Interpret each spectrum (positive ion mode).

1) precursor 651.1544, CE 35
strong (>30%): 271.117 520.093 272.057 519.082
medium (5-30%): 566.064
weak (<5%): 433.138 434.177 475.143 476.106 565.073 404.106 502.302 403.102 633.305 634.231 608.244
Candidate ion formulas, none certain: C23H32N4O16P+ (91% of fragment height). Observed at 3503 s.

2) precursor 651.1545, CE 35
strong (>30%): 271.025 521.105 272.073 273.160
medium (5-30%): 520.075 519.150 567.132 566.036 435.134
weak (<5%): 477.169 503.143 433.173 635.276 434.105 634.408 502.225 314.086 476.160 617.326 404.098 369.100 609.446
Composition C29H31O17+; not identified further. A better scan would help confirm this. Confidence 0.97. Observed at 3498 s.

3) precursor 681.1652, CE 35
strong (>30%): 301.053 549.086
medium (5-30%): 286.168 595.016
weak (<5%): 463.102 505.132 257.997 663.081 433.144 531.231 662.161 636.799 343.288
Ion formula probably C30H33O18+. A better scan would help confirm this. Observed at 3593 s.

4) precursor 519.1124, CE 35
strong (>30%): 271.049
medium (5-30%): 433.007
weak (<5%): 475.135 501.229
Ion formula probably C24H23O13+. A better scan would help confirm this. Some main peaks are unassigned, so the spectrum may be mixed. The spectrum may be mixed. Observed at 3527 s.

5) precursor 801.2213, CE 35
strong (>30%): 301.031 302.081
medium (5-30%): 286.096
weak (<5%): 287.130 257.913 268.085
Ion formula probably C38H41O19+. A better scan would help confirm this. Observed at 3555 s.

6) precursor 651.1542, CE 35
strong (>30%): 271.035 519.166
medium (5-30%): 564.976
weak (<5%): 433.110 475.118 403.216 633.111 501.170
Candidate ion formulas, none certain: C23H32N4O16P+ (87% of fragment height). Observed at 3600 s.

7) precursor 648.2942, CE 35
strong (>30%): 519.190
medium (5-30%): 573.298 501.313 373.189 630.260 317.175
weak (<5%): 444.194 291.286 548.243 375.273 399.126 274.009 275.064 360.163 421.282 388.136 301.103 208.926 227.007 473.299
Candidate ion formulas, none certain: C32H46N3O9S+ (93% of fragment height). Observed at 3478 s.

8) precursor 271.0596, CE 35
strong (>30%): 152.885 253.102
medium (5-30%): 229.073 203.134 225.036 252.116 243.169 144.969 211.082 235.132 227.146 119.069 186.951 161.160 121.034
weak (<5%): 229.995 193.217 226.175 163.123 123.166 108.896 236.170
Composition C15H11O5+; not identified further. May be an in-source fragment. Observed at 3463 s.

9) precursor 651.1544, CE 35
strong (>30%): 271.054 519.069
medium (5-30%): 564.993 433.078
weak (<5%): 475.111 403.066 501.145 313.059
Candidate ion formulas, none certain: C23H32N4O16P+ (91% of fragment height). Observed at 3499 s.

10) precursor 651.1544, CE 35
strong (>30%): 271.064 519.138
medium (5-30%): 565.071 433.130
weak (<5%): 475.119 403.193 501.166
Candidate ion formulas, none certain: C23H32N4O16P+ (100% of fragment height). Observed at 3567 s.

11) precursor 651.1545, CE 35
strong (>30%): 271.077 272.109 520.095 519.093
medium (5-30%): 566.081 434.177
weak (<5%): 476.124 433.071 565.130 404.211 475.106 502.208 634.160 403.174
Composition C29H31O17+; not identified further. A better scan would help confirm this. Observed at 3470 s.

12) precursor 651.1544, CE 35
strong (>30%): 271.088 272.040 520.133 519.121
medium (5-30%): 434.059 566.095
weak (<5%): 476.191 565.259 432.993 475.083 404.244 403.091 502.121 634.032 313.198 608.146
Candidate ion formulas, none certain: C23H32N4O16P+ (90% of fragment height). Observed at 3537 s.

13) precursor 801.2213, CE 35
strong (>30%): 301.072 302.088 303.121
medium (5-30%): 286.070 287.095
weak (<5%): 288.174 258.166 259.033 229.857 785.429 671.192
Ion formula probably C38H41O19+. A better scan would help confirm this. Observed at 3559 s.

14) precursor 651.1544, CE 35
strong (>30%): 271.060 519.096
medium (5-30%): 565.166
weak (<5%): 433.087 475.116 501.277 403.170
Composition C29H31O17+; not identified further. A better scan would help confirm this. Confidence 0.98. Observed at 3464 s.

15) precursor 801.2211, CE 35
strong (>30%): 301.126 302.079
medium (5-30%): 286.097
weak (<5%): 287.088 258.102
Ion formula probably C38H41O19+. A better scan would help confirm this. Observed at 3552 s.

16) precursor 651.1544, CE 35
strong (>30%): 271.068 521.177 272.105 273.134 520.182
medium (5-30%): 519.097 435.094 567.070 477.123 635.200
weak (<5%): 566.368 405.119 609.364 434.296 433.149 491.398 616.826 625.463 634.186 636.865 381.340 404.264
Composition C29H31O17+; not identified further. A better scan would help confirm this. Observed at 3466 s.

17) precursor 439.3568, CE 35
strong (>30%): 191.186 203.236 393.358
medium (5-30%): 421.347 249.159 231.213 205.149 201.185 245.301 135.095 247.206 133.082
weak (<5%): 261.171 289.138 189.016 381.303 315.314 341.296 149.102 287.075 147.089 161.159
Losses from the precursor: H2O to 421.347. Ion formula probably C30H47O2+. The call may need more than this one scan. Some main peaks are unassigned, so the spectrum may be mixed. Observed at 3491 s.

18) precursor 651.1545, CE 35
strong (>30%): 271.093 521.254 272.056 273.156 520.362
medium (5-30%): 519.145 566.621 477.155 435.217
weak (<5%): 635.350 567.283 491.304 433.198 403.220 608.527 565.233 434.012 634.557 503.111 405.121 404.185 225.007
Composition C29H31O17+; not identified further. A better scan would help confirm this. Some main peaks are unassigned, so the spectrum may be mixed. Observed at 3467 s.

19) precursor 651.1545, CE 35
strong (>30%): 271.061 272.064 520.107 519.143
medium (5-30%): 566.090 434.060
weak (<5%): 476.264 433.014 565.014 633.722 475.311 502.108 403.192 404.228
Candidate ion formulas, none certain: C23H32N4O16P+ (87% of fragment height). Observed at 3472 s.

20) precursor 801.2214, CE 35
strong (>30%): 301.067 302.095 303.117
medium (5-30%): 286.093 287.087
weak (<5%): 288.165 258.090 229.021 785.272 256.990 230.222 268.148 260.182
Ion formula probably C38H41O19+. A better scan would help confirm this. Observed at 3558 s.

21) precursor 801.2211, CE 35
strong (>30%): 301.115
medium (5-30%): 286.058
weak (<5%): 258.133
Ion formula probably C38H41O19+. A better scan would help confirm this. Observed at 3552 s.

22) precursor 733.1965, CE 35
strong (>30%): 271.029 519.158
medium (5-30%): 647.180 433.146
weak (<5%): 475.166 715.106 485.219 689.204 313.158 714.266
Candidate ion formulas, none certain: C28H38N4O17P+ (91% of fragment height). Observed at 3470 s.

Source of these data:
Listed for the study as a whole: Petroselinum crispum, blank sample
Acquired on: LTQ-FT (Thermo Fisher Scientific)
Run details: treatment: greenhouse grown; tissue: shoot; organism: Petroselinum crispum; cultivar: Paramount
Project: LC-MS analysis of parsley
